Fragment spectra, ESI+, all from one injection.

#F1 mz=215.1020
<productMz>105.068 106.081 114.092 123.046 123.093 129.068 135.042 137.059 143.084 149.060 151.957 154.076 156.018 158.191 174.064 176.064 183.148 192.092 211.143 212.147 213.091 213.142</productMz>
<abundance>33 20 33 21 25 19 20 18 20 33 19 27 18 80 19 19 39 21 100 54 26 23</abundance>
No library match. No formula scored well. It comes off at 547 s.

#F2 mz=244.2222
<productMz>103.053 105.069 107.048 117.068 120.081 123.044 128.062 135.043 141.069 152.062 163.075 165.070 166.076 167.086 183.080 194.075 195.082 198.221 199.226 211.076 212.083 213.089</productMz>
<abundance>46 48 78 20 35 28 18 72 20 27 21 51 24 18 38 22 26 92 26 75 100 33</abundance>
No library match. No formula scored well. It comes off at 499 s.

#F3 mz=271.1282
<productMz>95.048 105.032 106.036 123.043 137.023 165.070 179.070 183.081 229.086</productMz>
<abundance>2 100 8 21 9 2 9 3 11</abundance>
Best ion formula, uncertain: C15H20NaO3+. (p = 0.51). It comes off at 506 s.
Assigned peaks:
105.032 C7H5O+
123.043 C7H7O2+
137.023 C7H5O3+
179.070 C10H11O3+ (C5H9Na lost)

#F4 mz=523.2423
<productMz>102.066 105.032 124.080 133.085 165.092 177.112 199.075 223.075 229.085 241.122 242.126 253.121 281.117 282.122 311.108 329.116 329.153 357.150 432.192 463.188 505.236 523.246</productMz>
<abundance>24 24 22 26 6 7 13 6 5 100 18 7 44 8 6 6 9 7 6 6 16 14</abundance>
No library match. Candidate ion formulas, none certain: C34H35O5+ (94% of fragment height). Precursor loses H2O to 505.236. It comes off at 507 s.

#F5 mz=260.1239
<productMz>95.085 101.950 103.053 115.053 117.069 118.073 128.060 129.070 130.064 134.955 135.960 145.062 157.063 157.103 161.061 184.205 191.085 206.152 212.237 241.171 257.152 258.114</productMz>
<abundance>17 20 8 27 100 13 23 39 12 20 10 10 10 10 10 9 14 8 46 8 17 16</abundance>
Best ion formula, uncertain: C15H18NO3+. (p = 0.61). It comes off at 518 s.
Assigned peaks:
95.085 C7H11+
103.053 C8H7+
115.053 C9H7+
117.069 C9H9+
129.070 C10H9+
130.064 C9H8N+
157.063 C11H9O+

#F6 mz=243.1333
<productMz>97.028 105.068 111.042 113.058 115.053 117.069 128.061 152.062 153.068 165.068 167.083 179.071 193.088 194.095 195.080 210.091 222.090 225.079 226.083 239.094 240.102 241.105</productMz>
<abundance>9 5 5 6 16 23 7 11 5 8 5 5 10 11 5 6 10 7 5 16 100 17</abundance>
Best ion formula, uncertain: C16H19O2+. A better scan would help confirm this. Much of the strong signal is not assigned to this ion. It comes off at 469 s.

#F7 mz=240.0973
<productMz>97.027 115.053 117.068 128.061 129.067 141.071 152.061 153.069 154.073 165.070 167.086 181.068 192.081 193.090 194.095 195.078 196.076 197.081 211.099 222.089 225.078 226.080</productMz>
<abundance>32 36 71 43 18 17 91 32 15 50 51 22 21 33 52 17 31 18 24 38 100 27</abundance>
Best ion formula, uncertain: C15H14NO2+. (p = 0.73). It comes off at 470 s.
Assigned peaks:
97.027 C5H5O2+
115.053 C9H7+
117.068 C9H9+
141.071 C11H9+ (C4H5NO2 lost)
153.069 C12H9+ (C3H5NO2 lost)
165.070 C13H9+ (C2H5NO2 lost)
167.086 C13H11+ (C2H3NO2 lost)
192.081 C14H10N+ (CH4O2 lost)
194.095 C14H12N+ (CH2O2 lost)
195.078 C14H11O+ (CH3NO lost)
196.076 C13H10NO+ (C2H4O lost)
222.089 C15H12NO+ (H2O lost)

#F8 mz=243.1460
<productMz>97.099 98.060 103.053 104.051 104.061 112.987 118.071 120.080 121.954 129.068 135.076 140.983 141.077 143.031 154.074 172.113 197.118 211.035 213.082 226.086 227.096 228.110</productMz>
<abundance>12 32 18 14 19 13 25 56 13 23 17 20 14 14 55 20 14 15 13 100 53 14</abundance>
Best ion formula, uncertain: C15H19N2O+. A better scan would help confirm this. Much of the strong signal is not assigned to this ion. It comes off at 519 s.

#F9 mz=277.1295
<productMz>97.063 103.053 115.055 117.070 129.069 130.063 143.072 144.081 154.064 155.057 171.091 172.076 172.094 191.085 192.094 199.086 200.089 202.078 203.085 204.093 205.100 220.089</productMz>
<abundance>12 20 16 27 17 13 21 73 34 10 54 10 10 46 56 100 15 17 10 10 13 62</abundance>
Probably not a sample metabolite as such: calcium adduct ion, CaC11H25O5+. (p = 0.58). It comes off at 465 s.

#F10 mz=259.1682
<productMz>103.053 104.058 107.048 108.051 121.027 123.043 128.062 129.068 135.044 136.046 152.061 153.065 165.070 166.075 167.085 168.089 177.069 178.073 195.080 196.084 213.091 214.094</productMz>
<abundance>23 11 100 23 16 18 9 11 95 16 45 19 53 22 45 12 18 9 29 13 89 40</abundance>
The ion is C17H23O2+. Much of the strong signal is not assigned to this ion. It comes off at 536 s.

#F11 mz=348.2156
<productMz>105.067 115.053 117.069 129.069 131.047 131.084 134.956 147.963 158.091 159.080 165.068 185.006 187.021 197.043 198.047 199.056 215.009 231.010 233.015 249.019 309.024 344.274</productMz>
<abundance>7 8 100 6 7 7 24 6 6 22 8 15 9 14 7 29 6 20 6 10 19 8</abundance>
Best ion formula, uncertain: C20H30NO4+. (p = 0.86). It comes off at 441 s.
Assigned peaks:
115.053 C9H7+
117.069 C9H9+
129.069 C10H9+
131.047 C9H7O+
131.084 C10H11+
159.080 C11H11O+
165.068 C13H9+

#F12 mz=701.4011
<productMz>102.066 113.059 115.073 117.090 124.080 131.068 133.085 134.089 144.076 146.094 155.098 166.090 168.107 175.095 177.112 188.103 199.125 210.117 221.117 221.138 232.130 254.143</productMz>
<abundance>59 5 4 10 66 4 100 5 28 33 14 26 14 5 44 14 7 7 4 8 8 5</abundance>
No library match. Candidate ion formulas, none certain: C42H52F3N4O2+ (100% of fragment height). It comes off at 462 s.

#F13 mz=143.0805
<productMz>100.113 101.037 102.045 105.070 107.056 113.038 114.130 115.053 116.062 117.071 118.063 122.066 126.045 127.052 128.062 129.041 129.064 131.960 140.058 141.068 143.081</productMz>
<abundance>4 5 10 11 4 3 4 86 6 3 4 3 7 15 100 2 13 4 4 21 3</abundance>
Best ion formula, uncertain: C6H11N2O2+. Much of the strong signal is not assigned to this ion. It comes off at 505 s.

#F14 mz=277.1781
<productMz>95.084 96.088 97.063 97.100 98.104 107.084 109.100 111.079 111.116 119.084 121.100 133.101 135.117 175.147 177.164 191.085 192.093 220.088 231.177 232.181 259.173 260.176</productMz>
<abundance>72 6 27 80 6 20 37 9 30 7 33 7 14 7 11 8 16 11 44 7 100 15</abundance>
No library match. No formula scored well. By mass alone: 135.117 C10H15+, 111.116 C8H15+, 97.100 C7H13+. It comes off at 456 s.

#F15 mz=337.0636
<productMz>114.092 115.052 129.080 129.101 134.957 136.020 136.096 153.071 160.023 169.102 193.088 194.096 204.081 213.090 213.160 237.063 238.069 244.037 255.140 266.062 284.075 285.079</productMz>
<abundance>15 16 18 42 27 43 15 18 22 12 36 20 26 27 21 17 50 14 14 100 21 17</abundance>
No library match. Candidate ion formulas, none certain: C15H14FN2O4S+ (83% of fragment height). It comes off at 541 s.

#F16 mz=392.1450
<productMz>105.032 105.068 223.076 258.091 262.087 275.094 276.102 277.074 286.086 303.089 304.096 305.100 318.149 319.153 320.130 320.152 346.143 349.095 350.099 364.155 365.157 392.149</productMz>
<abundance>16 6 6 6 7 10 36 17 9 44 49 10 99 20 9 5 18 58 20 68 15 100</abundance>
Best ion formula, uncertain: C23H22NO5+. (p = 0.63). It comes off at 556 s.
Assigned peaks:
105.032 C7H5O+
105.068 C8H9+
223.076 C15H11O2+
258.091 C18H12NO+
262.087 C17H12NO2+
276.102 C18H14NO2+
286.086 C19H12NO2+
304.096 C19H14NO3+ (C4H8O2 lost)
318.149 C21H20NO2+ (C2H2O3 lost)
320.130 C20H18NO3+ (C3H4O2 lost)
346.143 C22H20NO3+ (CH2O2 lost)
364.155 C22H22NO4+ (CO lost)
392.149 C23H22NO5+ precursor

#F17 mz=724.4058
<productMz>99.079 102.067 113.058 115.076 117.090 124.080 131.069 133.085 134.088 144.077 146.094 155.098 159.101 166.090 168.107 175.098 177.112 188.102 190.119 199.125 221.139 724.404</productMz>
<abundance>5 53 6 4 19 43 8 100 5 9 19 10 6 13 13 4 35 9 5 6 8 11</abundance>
Best ion formula, uncertain: C34H62NO15+. (p = 0.50). It comes off at 488 s.
Assigned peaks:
99.079 C6H11O+
113.058 C6H9O2+
115.076 C6H11O2+
117.090 C6H13O2+
131.069 C6H11O3+
159.101 C8H15O3+
724.404 C34H62NO15+ precursor

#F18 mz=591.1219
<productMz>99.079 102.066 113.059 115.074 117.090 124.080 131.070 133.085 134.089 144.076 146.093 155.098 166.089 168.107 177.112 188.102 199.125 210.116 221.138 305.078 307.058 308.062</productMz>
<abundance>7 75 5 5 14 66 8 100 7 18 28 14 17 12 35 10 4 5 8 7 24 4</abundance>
The ion is C32H24NaO10+. It comes off at 514 s.

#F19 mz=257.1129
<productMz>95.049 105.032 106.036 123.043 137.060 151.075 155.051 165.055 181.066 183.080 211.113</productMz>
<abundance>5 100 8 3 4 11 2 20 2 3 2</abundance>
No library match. Candidate ion formulas, none certain: C16H17O3+ (84% of fragment height); C11H17N2O5+ (77% of fragment height). If C16H17O3+: peaks explained: 165.055 C9H9O3+, 151.075 C9H11O2+, 105.032 C7H5O+, 95.049 C6H7O+. It comes off at 460 s.

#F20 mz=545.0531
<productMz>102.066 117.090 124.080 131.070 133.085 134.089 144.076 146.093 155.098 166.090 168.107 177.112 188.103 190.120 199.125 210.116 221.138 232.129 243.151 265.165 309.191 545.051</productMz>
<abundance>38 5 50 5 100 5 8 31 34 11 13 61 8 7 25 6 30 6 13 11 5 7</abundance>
Best ion formula, uncertain: C26H17N4O6S2+. Another ion of the same compound would help confirm this. It comes off at 418 s.

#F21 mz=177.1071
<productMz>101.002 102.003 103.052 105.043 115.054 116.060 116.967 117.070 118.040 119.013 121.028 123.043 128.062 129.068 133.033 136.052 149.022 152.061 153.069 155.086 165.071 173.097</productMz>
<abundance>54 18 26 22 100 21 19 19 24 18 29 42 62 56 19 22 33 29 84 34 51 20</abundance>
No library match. No formula scored well. It comes off at 505 s.

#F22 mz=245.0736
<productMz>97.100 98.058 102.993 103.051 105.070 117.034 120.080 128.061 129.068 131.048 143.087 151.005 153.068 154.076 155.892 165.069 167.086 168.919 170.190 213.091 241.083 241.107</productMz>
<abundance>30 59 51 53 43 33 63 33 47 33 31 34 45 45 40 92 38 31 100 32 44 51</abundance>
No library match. No formula scored well. It comes off at 481 s.

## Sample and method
Source: Photorhabdus or Xenorhabdus
MS platform: impact
Preparation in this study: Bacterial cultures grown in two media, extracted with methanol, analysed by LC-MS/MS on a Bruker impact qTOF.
Extract: methanol
Method: Bruker impact qTOF LC-MS/MS
Material: bacterial culture extract
Title: PhotoXeno Thai screen
Keywords: Thailand, Bacteria, Xenorhabdus, Photorhabdus
MassIVE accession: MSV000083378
